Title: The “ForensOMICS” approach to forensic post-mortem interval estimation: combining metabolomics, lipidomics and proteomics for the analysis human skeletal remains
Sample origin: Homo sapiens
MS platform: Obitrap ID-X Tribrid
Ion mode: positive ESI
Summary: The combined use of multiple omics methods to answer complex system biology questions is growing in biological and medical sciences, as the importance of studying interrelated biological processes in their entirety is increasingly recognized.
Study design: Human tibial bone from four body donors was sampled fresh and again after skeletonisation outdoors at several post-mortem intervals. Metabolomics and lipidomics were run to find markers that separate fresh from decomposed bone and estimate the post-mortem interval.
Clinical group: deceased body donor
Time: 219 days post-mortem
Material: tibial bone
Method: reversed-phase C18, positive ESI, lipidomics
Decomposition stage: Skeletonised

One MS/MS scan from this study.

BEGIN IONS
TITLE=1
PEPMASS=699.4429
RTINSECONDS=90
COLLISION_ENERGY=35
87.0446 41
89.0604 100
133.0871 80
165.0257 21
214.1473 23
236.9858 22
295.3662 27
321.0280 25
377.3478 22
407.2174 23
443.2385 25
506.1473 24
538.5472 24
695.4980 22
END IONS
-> Small ions: 89.0604 C4H9O2+, 87.0446 C4H7O2+. Often a marker: 89.0604 (polyethylene glycol unit); isomers are possible. The spectrum may be mixed.
